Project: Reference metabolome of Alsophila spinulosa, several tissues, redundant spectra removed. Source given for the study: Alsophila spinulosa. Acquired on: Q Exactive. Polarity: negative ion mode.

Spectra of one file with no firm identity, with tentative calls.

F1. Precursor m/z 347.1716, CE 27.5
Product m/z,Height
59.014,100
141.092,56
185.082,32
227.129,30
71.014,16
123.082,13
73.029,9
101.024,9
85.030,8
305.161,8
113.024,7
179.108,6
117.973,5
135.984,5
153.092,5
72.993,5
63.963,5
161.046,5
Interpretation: C16H27O8-; most likely C16H28O8 as [M-H]-. No structure assigned. Confidence 0.79.
Peak assignments: 305.161: C14H25O7- (C2H2O lost); 227.129: C12H19O4-; 185.082: C9H13O4-; 179.108: C11H15O2-; 161.046: C6H9O5-; 153.092: C9H13O2-; 141.092: C8H13O2-; 123.082: C8H11O-; 113.024: C5H5O3-; 101.024: C4H5O3-; 85.030: C4H5O2-; 73.029: C3H5O2-; 72.993: C2HO3-; 71.014: C3H3O2-; 59.014: C2H3O2-

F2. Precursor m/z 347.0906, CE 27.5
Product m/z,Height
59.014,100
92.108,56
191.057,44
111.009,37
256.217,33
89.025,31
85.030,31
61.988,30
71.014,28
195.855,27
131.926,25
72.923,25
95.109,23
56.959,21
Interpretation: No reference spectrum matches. Formula: undetermined. Low-mass fragments fit 111.009 C5H3O3-, 89.025 C3H5O3-, 85.030 C4H5O2-, 71.014 C3H3O2-, 59.014 C2H3O2-.

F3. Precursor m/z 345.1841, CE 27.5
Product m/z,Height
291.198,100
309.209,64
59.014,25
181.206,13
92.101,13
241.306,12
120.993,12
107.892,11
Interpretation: C18H30ClO4-; most likely C18H30O4 as [M+Cl]-. No structure assigned.

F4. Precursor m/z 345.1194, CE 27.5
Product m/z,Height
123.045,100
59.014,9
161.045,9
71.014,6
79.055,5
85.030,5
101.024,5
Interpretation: Likely Cc1cc(O)cc(OC2OC(CO)C(O)C(O)C2O)c1 or a close isomer (C13H18O7, [M+CH3COO]-). Confidence 0.76.
Peak assignments: 161.045: C6H9O5-; 123.045: C7H7O2-; 101.024: C4H5O3-; 85.030: C4H5O2-; 79.055: C6H7-; 71.014: C3H3O2-; 59.014: C2H3O2-
Ranked candidates for C13H18O7 [M+CH3COO]-: 46% Cc1cc(O)cc(OC2OC(CO)C(O)C(O)C2O)c1; 54% other

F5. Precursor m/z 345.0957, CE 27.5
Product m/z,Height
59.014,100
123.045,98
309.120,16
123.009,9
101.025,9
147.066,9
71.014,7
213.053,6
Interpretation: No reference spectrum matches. Formula: undetermined. Precursor loses HCl to 309.120. Low-mass fragments fit 147.066 C6H11O4-, 123.045 C7H7O2-, 101.025 C4H5O3-, 71.014 C3H3O2-, 59.014 C2H3O2-.

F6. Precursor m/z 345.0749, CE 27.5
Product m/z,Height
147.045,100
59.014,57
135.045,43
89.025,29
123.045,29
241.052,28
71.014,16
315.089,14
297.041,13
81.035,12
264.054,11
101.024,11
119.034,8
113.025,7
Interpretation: Tentative composition C15H18ClO7-. Confidence 0.66.
Peak assignments: 241.052: C14H9O4-; 147.045: C9H7O2-; 135.045: C8H7O2-; 123.045: C7H7O2-; 119.034: C4H7O4-; 113.025: C5H5O3-; 101.024: C4H5O3-; 89.025: C3H5O3-; 81.035: C5H5O-; 71.014: C3H3O2-; 59.014: C2H3O2-

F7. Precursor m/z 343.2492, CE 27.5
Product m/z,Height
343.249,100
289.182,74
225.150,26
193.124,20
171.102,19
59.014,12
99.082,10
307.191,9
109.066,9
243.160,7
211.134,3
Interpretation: The ion is C19H35O5-.

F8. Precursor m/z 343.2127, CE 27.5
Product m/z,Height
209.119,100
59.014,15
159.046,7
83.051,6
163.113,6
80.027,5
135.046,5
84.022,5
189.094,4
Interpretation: Tentatively delta14-10-PhytoF, CCC(O)C=CC1OC(C(O)CCCCCCCC(=O)O)CC1O or a related isomer (C18H32O6, [M-H]-). Confidence 0.59.
Peak assignments: 209.119: C12H17O3-; 163.113: C11H15O-; 159.046: C10H7O2-; 135.046: C8H7O2-; 83.051: C5H7O-; 59.014: C2H3O2-
Ranked candidates for C18H32O6 [M-H]-: 37% delta14-10-PhytoF, CCC(O)C=CC1OC(C(O)CCCCCCCC(=O)O)CC1O; 63% other

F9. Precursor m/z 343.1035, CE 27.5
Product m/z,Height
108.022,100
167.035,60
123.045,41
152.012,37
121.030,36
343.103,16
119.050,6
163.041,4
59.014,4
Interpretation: Tentatively COc1cc(C(=O)O)ccc1OC1OC(CO)C(OC)C(O)C1O or a related isomer (C15H20O9, [M-H]-). Confidence 0.53.
Peak assignments: 343.103: precursor; 167.035: C8H7O4-; 163.041: C9H7O3-; 152.012: C7H4O4-•; 123.045: C7H7O2-; 121.030: C7H5O2-; 119.050: C8H7O-; 108.022: C6H4O2-•; 59.014: C2H3O2-
Ranked candidates for C15H20O9 [M-H]-: 25% COc1cc(C(=O)O)ccc1OC1OC(CO)C(OC)C(O)C1O; 10% COc1cc(C(=O)OCC2OC(OC)C(O)C(O)C2O)ccc1O; 3% COc1ccc(C(=O)O)cc1OC1OC(CO)C(OC)C(O)C1O (in silico); 3% COCC1OC(Oc2ccc(C(=O)O)cc2OC)C(O)C(O)C1O (in silico); 59% other

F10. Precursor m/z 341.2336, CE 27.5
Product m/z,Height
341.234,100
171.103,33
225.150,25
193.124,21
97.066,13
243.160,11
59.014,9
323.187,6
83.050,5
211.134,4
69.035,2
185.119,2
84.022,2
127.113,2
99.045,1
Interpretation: A weak lead: FA 18:2;O3 methyl ester, C19H34O5, [M-H]-. Confidence 0.56.
Peak assignments: 341.234: precursor; 243.160: C13H23O4- (C6H10O lost); 225.150: C13H21O3-; 211.134: C12H19O3-; 193.124: C12H17O2-; 185.119: C10H17O3-; 171.103: C9H15O3-; 127.113: C8H15O-; 99.045: C5H7O2-; 97.066: C6H9O-; 83.050: C5H7O-; 69.035: C4H5O-; 59.014: C2H3O2-

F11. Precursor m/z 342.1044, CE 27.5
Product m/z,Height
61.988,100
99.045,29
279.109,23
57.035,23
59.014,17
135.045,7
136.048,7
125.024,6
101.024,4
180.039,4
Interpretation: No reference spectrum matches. Tentative formulas, best first: C11H20NO11- 0.89. If C11H20NO11-: fragments: 135.045 C8H7O2-, 125.024 C6H5O3-, 101.024 C4H5O3-, 99.045 C5H7O2-, 59.014 C2H3O2-, 57.035 C3H5O-.

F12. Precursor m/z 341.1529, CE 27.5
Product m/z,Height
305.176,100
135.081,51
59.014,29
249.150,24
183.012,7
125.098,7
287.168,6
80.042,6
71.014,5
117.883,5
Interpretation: C18H26ClO4-; most likely C18H26O4 as [M+Cl]-. No structure assigned. Confidence 0.87.
Peak assignments: 305.176: C18H25O4- (HCl lost); 249.150: C15H21O3- (C3H5ClO lost); 135.081: C9H11O-; 125.098: C8H13O-; 71.014: C3H3O2-; 59.014: C2H3O2-

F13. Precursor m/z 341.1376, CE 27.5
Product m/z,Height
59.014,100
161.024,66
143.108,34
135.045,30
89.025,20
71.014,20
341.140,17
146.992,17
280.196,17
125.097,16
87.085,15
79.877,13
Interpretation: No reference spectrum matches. Tentative formulas, best first: C13H26O8P- 0.60. If C13H26O8P-: peaks explained: 161.024 C9H5O3-, 143.108 C8H15O2-, 135.045 C8H7O2-, 125.097 C8H13O-, 89.025 C3H5O3-, 71.014 C3H3O2-, 59.014 C2H3O2-.

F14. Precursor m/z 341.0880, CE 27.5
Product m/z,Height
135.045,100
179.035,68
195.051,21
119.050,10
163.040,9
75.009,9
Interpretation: Likely Caffeic acid 3-glucoside, O=C(O)C=Cc1ccc(O)c(OC2OC(CO)C(O)C(O)C2O)c1 or a close isomer (C15H18O9, [M-H]-). Confidence 0.84.
Peak assignments: 195.051: C6H11O7-; 179.035: C9H7O4-; 163.040: C9H7O3-; 135.045: C8H7O2-; 119.050: C8H7O-; 75.009: C2H3O3-
Ranked candidates for C15H18O9 [M-H]-: 10% Glucocaffeic acid, O=C(O)C=Cc1ccc(OC2OC(CO)C(O)C(O)C2O)c(O)c1; 10% Caffeic acid hexoside, O=C(C=Cc1ccc(O)c(O)c1)OC1OC(CO)C(O)C(O)C1O; 6% Caffeic acid 3-glucoside, O=C(O)C=Cc1ccc(O)c(OC2OC(CO)C(O)C(O)C2O)c1; 74% other

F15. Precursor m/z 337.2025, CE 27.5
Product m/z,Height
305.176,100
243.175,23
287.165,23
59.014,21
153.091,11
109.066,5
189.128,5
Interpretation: Tentative composition C19H29O5-. Confidence 0.51.
Peak assignments: 305.176: C18H25O4- (CH4O lost); 287.165: C18H23O3- (CH6O2 lost); 243.175: C17H23O- (C2H6O4 lost); 189.128: C13H17O-; 153.091: C9H13O2-; 109.066: C7H9O-; 59.014: C2H3O2-

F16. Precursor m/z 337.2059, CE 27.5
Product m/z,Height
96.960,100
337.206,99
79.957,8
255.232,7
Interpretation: Likely 2-tetradecoxyethyl hydrogen sulfate, CCCCCCCCCCCCCCOCCOS(=O)(=O)O or a close isomer (C16H34O5S, [M-H]-). Likely class: Organic sulfuric acids and derivatives. Confidence 0.79.
Peak assignments: 337.206: precursor; 255.232: C16H31O2- (H2O3S lost); 96.960: HO4S-
Ranked candidates for C16H34O5S [M-H]-: 79% 2-tetradecoxyethyl hydrogen sulfate, CCCCCCCCCCCCCCOCCOS(=O)(=O)O; 21% other
